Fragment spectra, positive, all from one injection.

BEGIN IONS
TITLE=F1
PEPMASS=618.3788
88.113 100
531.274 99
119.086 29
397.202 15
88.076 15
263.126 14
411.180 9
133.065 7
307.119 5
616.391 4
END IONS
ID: Small ions: 119.086 C9H11+, 88.076 C4H10NO+. Observed at 123 s.

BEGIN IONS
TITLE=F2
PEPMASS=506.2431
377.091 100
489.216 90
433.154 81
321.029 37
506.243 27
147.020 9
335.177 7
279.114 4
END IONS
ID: Likely formula C23H38O7P2 ([M+NH4]+, ion C23H42NO7P2+). Observed at 122 s.
Peaks:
147.020 C5H8O3P+
321.029 C11H15O7P2+
335.177 C19H28O3P+
377.091 C15H23O7P2+
433.154 C19H31O7P2+
489.216 C23H39O7P2+
506.243 precursor
Ranked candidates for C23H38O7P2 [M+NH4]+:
0.18 CC(C)(C)c1cc(C(C)(C)C)c(OP2OCC3(CO2)COP(=O)(O)OC3)c(C(C)(C)C)c1 (in silico)
0.82 something else

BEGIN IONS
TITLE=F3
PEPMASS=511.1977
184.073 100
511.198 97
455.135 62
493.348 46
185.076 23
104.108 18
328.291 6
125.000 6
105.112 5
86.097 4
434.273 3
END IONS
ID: Mass differences fit C4H8 to 455.135. Small ions: 104.108 C5H14NO+. Observed at 124 s.

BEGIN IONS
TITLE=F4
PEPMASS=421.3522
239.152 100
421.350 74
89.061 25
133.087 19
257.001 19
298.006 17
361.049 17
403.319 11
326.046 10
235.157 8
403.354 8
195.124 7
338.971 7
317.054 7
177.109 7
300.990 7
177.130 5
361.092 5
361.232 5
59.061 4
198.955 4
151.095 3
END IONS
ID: Ion formula probably C23H49O6+. A better scan would help confirm this. Observed at 124 s.

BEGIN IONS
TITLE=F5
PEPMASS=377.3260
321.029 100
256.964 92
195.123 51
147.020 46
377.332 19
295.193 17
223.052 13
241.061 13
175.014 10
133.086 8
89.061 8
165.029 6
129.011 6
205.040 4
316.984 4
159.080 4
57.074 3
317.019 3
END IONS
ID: Ion formula probably C21H45O5+. Observed at 126 s.

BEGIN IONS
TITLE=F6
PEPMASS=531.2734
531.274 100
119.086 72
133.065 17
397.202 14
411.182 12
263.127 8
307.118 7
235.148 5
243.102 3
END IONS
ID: Ion formula probably C33H39O6+. This ion alone may not settle the call. Observed at 127 s.
Peaks:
119.086 C9H11+
133.065 C9H9O+
235.148 C18H19+
243.102 C15H15O3+
263.127 C15H19O4+
307.118 C16H19O6+
397.202 C24H29O5+
411.182 C24H27O6+
531.274 precursor

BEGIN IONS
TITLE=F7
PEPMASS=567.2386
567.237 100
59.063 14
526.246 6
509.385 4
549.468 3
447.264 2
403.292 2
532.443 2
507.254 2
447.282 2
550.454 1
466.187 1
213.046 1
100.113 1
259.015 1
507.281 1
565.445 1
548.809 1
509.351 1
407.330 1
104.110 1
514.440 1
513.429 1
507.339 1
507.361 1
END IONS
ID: Ion formula probably C26H40NaO12+. A better scan would help confirm this. Observed at 122 s.

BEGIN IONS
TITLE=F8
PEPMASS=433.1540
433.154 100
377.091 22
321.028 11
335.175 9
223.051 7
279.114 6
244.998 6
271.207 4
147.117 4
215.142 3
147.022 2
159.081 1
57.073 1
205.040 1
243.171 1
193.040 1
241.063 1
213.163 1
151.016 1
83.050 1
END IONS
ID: Likely formula C24H27O4P ([M+Na]+, ion C24H27NaO4P+). This ion alone may not settle the call. Observed at 124 s.
Peaks:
147.117 C11H15+
215.142 C15H19O+
321.028 C16H11NaO4P+
377.091 C20H19NaO4P+
433.154 precursor

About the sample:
Organism or sample type: Homo sapiens
Clinical group: healthy control
Method: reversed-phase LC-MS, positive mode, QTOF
Material: plasma
Treatment: peak exercise
Project: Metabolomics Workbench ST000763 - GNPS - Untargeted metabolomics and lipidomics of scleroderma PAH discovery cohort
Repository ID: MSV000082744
